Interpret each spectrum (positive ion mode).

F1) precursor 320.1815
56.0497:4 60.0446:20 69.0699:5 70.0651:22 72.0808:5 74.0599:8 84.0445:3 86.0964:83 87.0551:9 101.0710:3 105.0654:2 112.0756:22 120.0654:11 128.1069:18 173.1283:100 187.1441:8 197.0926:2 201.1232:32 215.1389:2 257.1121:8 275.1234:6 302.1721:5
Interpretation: Ion C13H26N3O6+, likely [M+H]+ of C13H25N3O6; structure open. Class: Polypeptides. (p = 0.97). RT = 75 s.
Fragment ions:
  60.0446: C2H6NO+
  69.0699: C5H9+
  70.0651: C4H8N+
  72.0808: C4H10N+
  74.0599: C3H8NO+
  86.0964: C5H12N+
  87.0551: C3H7N2O+
  112.0756: C6H10NO+
  120.0654: C4H10NO3+
  128.1069: C7H14NO+
  173.1283: C8H17N2O2+
  187.1441: C9H19N2O2+
  201.1232: C9H17N2O3+
  257.1121: C11H17N2O5+
  275.1234: C11H19N2O6+
  302.1721: C13H24N3O5+
Ranked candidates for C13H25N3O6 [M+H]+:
  Ser-Ile-Thr, CCC(C)C(NC(=O)C(N)CO)C(=O)NC(C(=O)O)C(C)O: 30%
  Ser-Leu-Thr, CC(C)CC(NC(=O)C(N)CO)C(=O)NC(C(=O)O)C(C)O: 7%
  other: 63%

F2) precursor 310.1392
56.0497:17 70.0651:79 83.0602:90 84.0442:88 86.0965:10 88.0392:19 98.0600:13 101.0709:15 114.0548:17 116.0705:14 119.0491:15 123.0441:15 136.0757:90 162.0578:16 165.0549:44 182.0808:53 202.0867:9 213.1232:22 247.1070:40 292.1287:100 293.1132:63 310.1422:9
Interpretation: [M+H]+ of C14H19N3O5; probably Gln-Tyr, NC(=O)CCC(N)C(=O)NC(Cc1ccc(O)cc1)C(=O)O or a near isomer. (p = 0.71). RT = 76 s.
Fragment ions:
  56.0497: C3H6N+
  70.0651: C4H8N+
  83.0602: C4H7N2+
  84.0442: C4H6NO+
  86.0965: C5H12N+
  88.0392: C3H6NO2+
  98.0600: C5H8NO+
  101.0709: C4H9N2O+
  114.0548: C5H8NO2+
  116.0705: C5H10NO2+
  119.0491: C8H7O+
  123.0441: C7H7O2+
  136.0757: C8H10NO+
  165.0549: C9H9O3+
  182.0808: C9H12NO3+
  202.0867: C12H12NO2+
  213.1232: C10H17N2O3+
  247.1070: C13H15N2O3+
  292.1287: C14H18N3O4+
  293.1132: C14H17N2O5+
  310.1422: precursor
Ranked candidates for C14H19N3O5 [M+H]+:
  Gln-Tyr, NC(=O)CCC(N)C(=O)NC(Cc1ccc(O)cc1)C(=O)O: 71%
  other: 29%

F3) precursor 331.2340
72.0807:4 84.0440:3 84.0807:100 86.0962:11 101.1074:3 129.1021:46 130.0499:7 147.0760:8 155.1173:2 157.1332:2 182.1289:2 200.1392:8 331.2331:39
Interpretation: [M+H]+ of C15H30N4O4; a weak lead is Lys-Ala-Leu, CC(C)CC(NC(=O)C(C)NC(=O)C(N)CCCCN)C(=O)O or something close to it. (p = 0.52). RT = 76 s.
Fragment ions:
  84.0807: C5H10N+
  86.0962: C5H12N+
  129.1021: C6H13N2O+
  130.0499: C5H8NO3+
  147.0760: C5H11N2O3+
  200.1392: C9H18N3O2+
  331.2331: precursor
Ranked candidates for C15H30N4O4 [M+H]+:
  Lys-Ala-Ile, CCC(C)C(NC(=O)C(C)NC(=O)C(N)CCCCN)C(=O)O: 30%
  Lys-Ala-Leu, CC(C)CC(NC(=O)C(C)NC(=O)C(N)CCCCN)C(=O)O: 12%
  Lys-Ile-Ala, CCC(C)C(NC(=O)C(N)CCCCN)C(=O)NC(C)C(=O)O: 5%
  other: 53%

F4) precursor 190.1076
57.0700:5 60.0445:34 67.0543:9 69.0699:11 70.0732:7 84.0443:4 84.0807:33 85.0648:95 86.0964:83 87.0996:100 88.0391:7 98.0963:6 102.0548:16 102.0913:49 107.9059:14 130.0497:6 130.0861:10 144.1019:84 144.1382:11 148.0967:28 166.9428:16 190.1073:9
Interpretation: Composition C8H16NO4+; not identified further. (p = 1.00). RT = 77 s.
Fragment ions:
  57.0700: C4H9+
  60.0445: C2H6NO+
  67.0543: C5H7+
  69.0699: C5H9+
  84.0443: C4H6NO+
  84.0807: C5H10N+
  85.0648: C5H9O+
  86.0964: C5H12N+
  88.0391: C3H6NO2+
  98.0963: C6H12N+
  102.0548: C4H8NO2+
  102.0913: C5H12NO+
  130.0497: C5H8NO3+
  130.0861: C6H12NO2+
  144.1019: C7H14NO2+
  148.0967: C6H14NO3+
  190.1073: precursor

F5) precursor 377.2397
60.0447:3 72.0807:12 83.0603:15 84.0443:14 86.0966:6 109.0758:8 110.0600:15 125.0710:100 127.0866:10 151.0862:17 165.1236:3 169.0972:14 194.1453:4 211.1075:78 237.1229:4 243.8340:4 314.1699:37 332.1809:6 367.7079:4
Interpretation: Fragments with one fitting formula: 169.0972 C8H13N2O2+, 127.0866 C6H11N2O+, 125.0710 C6H9N2O+, 110.0600 C6H8NO+, 109.0758 C6H9N2+, 86.0966 C5H12N+, 84.0443 C4H6NO+, 83.0603 C4H7N2+, 72.0807 C4H10N+. Ranked ion formulas (unconfirmed): C16H33N4O6+ 0.44. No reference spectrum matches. RT = 78 s

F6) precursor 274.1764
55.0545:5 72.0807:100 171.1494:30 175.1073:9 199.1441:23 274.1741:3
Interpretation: [M+H]+ of C12H23N3O4; a weak lead is Val-Val-Gly, CC(C)C(N)C(=O)NC(C(=O)NCC(=O)O)C(C)C or something close to it. (p = 0.59). RT = 79 s.
Fragment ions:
  55.0545: C4H7+
  72.0807: C4H10N+
  171.1494: C9H19N2O+
  175.1073: C7H15N2O3+
  199.1441: C10H19N2O2+
  274.1741: precursor
Ranked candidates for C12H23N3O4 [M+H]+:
  Val-Val-Gly, CC(C)C(N)C(=O)NC(C(=O)NCC(=O)O)C(C)C: 59%
  other: 41%

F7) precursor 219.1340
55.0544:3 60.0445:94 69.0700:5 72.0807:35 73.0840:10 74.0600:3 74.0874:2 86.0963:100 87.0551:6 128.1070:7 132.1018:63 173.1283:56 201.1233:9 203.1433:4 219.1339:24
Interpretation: Ion C9H19N2O4+, likely [M+H]+ of C9H18N2O4; structure open. (p = 0.99). RT = 87 s.
Fragment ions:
  60.0445: C2H6NO+
  69.0700: C5H9+
  72.0807: C4H10N+
  86.0963: C5H12N+
  87.0551: C3H7N2O+
  128.1070: C7H14NO+
  132.1018: C6H14NO2+
  173.1283: C8H17N2O2+
  201.1233: C9H17N2O3+
  219.1339: precursor
Ranked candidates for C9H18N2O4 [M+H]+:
  Serylleucine, CC(C)CC(NC(=O)C(N)CO)C(=O)O: 30%
  Ser-Ile, CCC(C)C(NC(=O)C(N)CO)C(=O)O: 13%
  other: 57%

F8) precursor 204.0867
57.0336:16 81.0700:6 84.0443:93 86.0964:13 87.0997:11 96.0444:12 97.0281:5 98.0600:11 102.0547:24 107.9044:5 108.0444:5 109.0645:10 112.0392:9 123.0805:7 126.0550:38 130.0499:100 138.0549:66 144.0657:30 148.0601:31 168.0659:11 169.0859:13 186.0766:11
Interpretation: Ion C8H14NO5+, likely [M+H]+ of C8H13NO5; structure open. Class: Carboxylic acids and derivatives. (p = 0.87). RT = 88 s.
Fragment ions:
  57.0336: C3H5O+
  81.0700: C6H9+
  84.0443: C4H6NO+
  86.0964: C5H12N+
  96.0444: C5H6NO+
  97.0281: C5H5O2+
  98.0600: C5H8NO+
  102.0547: C4H8NO2+
  108.0444: C6H6NO+
  109.0645: C7H9O+
  112.0392: C5H6NO2+
  126.0550: C6H8NO2+
  130.0499: C5H8NO3+
  138.0549: C7H8NO2+
  144.0657: C6H10NO3+
  148.0601: C5H10NO4+
  168.0659: C8H10NO3+
  186.0766: C8H12NO4+
Ranked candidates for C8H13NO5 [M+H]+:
  2-(propanoylamino)pentanedioic acid, CCC(=O)NC(CCC(=O)O)C(=O)O: 45%
  2-amino-5-oxo-5-propanoyloxypentanoic acid, CCC(=O)OC(=O)CCC(N)C(=O)O: 4%
  other: 51%

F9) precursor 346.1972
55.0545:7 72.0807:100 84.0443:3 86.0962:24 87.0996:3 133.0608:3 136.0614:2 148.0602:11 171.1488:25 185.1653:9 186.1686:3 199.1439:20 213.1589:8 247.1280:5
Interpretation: [M+H]+ of C15H27N3O6; a weak lead is Val-Val-Glu, CC(C)C(N)C(=O)NC(C(=O)NC(CCC(=O)O)C(=O)O)C(C)C or something close to it. (p = 0.52). RT = 89 s.
Fragment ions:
  55.0545: C4H7+
  72.0807: C4H10N+
  86.0962: C5H12N+
  148.0602: C5H10NO4+
  171.1488: C9H19N2O+
  185.1653: C10H21N2O+
  199.1439: C10H19N2O2+
  213.1589: C11H21N2O2+
  247.1280: C10H19N2O5+
Ranked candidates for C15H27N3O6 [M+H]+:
  Val-Val-Glu, CC(C)C(N)C(=O)NC(C(=O)NC(CCC(=O)O)C(=O)O)C(C)C: 42%
  Val-Glu-Val, CC(C)C(N)C(=O)NC(CCC(=O)O)C(=O)NC(C(=O)O)C(C)C: 3%
  other: 55%

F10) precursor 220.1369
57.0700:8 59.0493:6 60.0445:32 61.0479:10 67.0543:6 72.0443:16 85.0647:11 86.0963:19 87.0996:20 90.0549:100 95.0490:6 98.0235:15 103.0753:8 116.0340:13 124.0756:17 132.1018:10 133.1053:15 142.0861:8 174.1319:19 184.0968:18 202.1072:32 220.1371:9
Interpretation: Ion C9H19N2O4+, likely [M+H]+ of C9H18N2O4; structure open. The selected precursor is its M+1 isotope peak. (p = 0.77). RT = 103 s

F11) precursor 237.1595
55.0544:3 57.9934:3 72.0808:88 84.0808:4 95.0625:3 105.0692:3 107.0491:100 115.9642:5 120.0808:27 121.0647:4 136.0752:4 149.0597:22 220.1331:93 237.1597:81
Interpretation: Tentatively N-(4-aminobutyl)-3-(4-hydroxyphenyl)propanimidic acid, NCCCCNC(=O)CCc1ccc(O)cc1 (C13H20N2O2, [M+H]+). (p = 0.65). RT = 112 s.
Fragment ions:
  72.0808: C4H10N+
  107.0491: C7H7O+
  120.0808: C8H10N+
  149.0597: C9H9O2+
  220.1331: C13H18NO2+
  237.1597: precursor
Ranked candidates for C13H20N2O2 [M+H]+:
  N-(4-aminobutyl)-3-(4-hydroxyphenyl)propanimidic acid, NCCCCNC(=O)CCc1ccc(O)cc1: 65%
  N-(4-aminobutyl)-3-(2-hydroxyphenyl)propanamide, NCCCCNC(=O)CCc1ccccc1O: 3%
  other: 32%

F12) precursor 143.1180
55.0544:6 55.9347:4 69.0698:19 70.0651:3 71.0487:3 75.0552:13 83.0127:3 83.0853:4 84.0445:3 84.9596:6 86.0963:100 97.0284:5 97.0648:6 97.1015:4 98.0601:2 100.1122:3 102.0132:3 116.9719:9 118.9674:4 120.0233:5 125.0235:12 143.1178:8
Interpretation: Ion C7H15N2O+, likely [M+H]+ of C7H14N2O; structure open. Class: Carboxylic acids and derivatives. (p = 0.80). RT = 127 s.
Fragment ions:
  55.0544: C4H7+
  69.0698: C5H9+
  75.0552: C2H7N2O+
  83.0853: C6H11+
  86.0963: C5H12N+
  97.0648: C6H9O+
  143.1178: precursor

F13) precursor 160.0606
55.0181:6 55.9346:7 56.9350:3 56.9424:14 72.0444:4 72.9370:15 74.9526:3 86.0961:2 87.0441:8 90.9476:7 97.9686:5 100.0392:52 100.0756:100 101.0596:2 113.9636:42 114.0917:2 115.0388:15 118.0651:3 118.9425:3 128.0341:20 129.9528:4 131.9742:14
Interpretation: Ion C6H10NO4+, likely [M+H]+ of C6H9NO4; structure open. (p = 0.85). RT = 128 s.
Fragment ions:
  55.0181: C3H3O+
  87.0441: C4H7O2+
  100.0392: C4H6NO2+
  115.0388: C5H7O3+
  128.0341: C5H6NO3+
Ranked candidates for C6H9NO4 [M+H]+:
  COC(=O)CCC(=O)C(N)=O (in silico): 15%
  other: 85%

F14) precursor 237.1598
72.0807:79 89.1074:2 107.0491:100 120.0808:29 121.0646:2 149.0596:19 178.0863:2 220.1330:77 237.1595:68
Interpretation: Tentatively N-(4-aminobutyl)-3-(4-hydroxyphenyl)propanimidic acid, NCCCCNC(=O)CCc1ccc(O)cc1 (C13H20N2O2, [M+H]+). (p = 0.65). RT = 155 s.
Fragment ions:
  72.0807: C4H10N+
  107.0491: C7H7O+
  120.0808: C8H10N+
  149.0596: C9H9O2+
  220.1330: C13H18NO2+
  237.1595: precursor
Ranked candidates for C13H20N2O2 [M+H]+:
  N-(4-aminobutyl)-3-(4-hydroxyphenyl)propanimidic acid, NCCCCNC(=O)CCc1ccc(O)cc1: 65%
  N-(4-aminobutyl)-3-(2-hydroxyphenyl)propanamide, NCCCCNC(=O)CCc1ccccc1O: 3%
  other: 32%

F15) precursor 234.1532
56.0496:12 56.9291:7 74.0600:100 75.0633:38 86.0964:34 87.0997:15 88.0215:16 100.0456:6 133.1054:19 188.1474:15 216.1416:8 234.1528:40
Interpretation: [M+H]+ of C10H20N2O4; a weak lead is Ile-Thr, CCC(C)C(N)C(=O)NC(C(=O)O)C(C)O or something close to it. The selected precursor is its M+1 isotope peak. (p = 0.50). RT = 169 s

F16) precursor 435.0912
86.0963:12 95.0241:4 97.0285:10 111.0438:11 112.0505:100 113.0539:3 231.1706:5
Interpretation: Fragments with one fitting formula: 112.0505 C4H6N3O+, 111.0438 C6H7O2+, 97.0285 C5H5O2+, 86.0963 C5H12N+. Ranked ion formulas (unconfirmed): C14H20N4O10P+ 0.38; C25H15N4O2S+ 0.11. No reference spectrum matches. RT = 170 s

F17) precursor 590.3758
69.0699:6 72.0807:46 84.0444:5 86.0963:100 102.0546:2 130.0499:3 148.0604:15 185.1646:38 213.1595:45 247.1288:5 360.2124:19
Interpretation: Fragments with one fitting formula: 148.0604 C5H10NO4+, 86.0963 C5H12N+, 72.0807 C4H10N+, 69.0699 C5H9+. Commonly read as 86.0963 (leucine or isoleucine immonium), though other structures fit. Formula: undetermined. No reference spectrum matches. RT = 181 s

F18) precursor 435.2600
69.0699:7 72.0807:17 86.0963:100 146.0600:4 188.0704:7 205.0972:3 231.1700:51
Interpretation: Ion formula probably C22H35N4O5+. This spectrum alone may not be enough to confirm it. (p = 0.69). RT = 185 s.
Fragment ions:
  69.0699: C5H9+
  72.0807: C4H10N+
  86.0963: C5H12N+
  146.0600: C9H8NO+
  188.0704: C11H10NO2+
  231.1700: C11H23N2O3+

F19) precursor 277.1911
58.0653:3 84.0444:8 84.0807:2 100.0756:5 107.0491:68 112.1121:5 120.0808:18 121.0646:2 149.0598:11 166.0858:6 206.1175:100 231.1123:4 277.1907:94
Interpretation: Ion C16H25N2O2+, likely [M+H]+ of C16H24N2O2; structure open. (p = 0.90). RT = 196 s.
Fragment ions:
  84.0444: C4H6NO+
  100.0756: C5H10NO+
  107.0491: C7H7O+
  112.1121: C7H14N+
  120.0808: C8H10N+
  149.0598: C9H9O2+
  166.0858: C9H12NO2+
  206.1175: C12H16NO2+
  277.1907: precursor
Ranked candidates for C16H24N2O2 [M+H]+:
  O=C(CCc1ccc(O)cc1)NCCCN1CCCC1 (in silico): 21%
  other: 79%

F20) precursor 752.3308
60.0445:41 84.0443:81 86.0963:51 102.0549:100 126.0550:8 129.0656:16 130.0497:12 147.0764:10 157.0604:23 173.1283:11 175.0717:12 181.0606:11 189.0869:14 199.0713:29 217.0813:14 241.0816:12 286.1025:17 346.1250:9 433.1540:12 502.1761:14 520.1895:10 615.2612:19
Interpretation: Ion formula probably C29H50N7O16+. (p = 0.62). RT = 198 s.
Fragment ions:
  60.0445: C2H6NO+
  84.0443: C4H6NO+
  86.0963: C5H12N+
  102.0549: C4H8NO2+
  126.0550: C6H8NO2+
  129.0656: C5H9N2O2+
  130.0497: C5H8NO3+
  147.0764: C5H11N2O3+
  157.0604: C6H9N2O3+
  173.1283: C8H17N2O2+
  181.0606: C8H9N2O3+
  189.0869: C7H13N2O4+
  199.0713: C8H11N2O4+
  217.0813: C8H13N2O5+
  241.0816: C10H13N2O5+
  286.1025: C11H16N3O6+
  520.1895: C19H30N5O12+

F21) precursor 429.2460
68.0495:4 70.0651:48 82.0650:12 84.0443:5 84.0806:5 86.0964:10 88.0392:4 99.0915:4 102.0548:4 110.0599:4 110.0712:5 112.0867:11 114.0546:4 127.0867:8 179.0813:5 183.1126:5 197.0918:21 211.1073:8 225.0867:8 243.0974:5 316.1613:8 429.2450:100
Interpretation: Ranked ion formulas (unconfirmed): C18H33N6O6+ 0.54. If right, neutral C18H32N6O6, [M+H]+. If C18H33N6O6+: peaks explained: 316.1613 C12H22N5O5+, 243.0974 C10H15N2O5+, 225.0867 C10H13N2O4+, 211.1073 C10H15N2O3+, 197.0918 C9H13N2O3+, 183.1126 C9H15N2O2+, 179.0813 C9H11N2O2+, 127.0867 C6H11N2O+, 114.0546 C5H8NO2+, 112.0867 C5H10N3+, 110.0712 C5H8N3+, 110.0599 C6H8NO+, 102.0548 C4H8NO2+, 99.0915 C5H11N2+, 88.0392 C3H6NO2+, 86.0964 C5H12N+, 84.0806 C5H10N+, 84.0443 C4H6NO+, 82.0650 C5H8N+, 70.0651 C4H8N+, 68.0495 C4H6N+. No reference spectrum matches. RT = 200 s

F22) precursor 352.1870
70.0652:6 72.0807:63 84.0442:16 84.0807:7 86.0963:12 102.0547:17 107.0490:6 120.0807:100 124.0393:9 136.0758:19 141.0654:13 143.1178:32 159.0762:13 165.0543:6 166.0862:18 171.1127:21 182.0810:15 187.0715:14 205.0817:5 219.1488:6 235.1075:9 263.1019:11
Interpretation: [M+H]+ of C17H25N3O5; a weak lead is Val-Ala-Tyr, CC(NC(=O)C(N)C(C)C)C(=O)NC(Cc1ccc(O)cc1)C(=O)O or something close to it. (p = 0.52). RT = 201 s.
Fragment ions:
  70.0652: C4H8N+
  72.0807: C4H10N+
  84.0442: C4H6NO+
  84.0807: C5H10N+
  86.0963: C5H12N+
  102.0547: C4H8NO2+
  107.0490: C7H7O+
  120.0807: C8H10N+
  124.0393: C6H6NO2+
  136.0758: C8H10NO+
  141.0654: C6H9N2O2+
  143.1178: C7H15N2O+
  159.0762: C6H11N2O3+
  165.0543: C9H9O3+
  166.0862: C9H12NO2+
  171.1127: C8H15N2O2+
  182.0810: C9H12NO3+
  187.0715: C7H11N2O4+
  205.0817: C7H13N2O5+
  219.1488: C13H19N2O+
  235.1075: C12H15N2O3+
  263.1019: C13H15N2O4+
Ranked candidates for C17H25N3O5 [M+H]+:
  Val-Ala-Tyr, CC(NC(=O)C(N)C(C)C)C(=O)NC(Cc1ccc(O)cc1)C(=O)O: 36%
  Ala-Val-Tyr, CC(N)C(=O)NC(C(=O)NC(Cc1ccc(O)cc1)C(=O)O)C(C)C: 3%
  other: 61%

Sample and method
Source: Mus musculus
Acquired on: Q Exactive
Dataset: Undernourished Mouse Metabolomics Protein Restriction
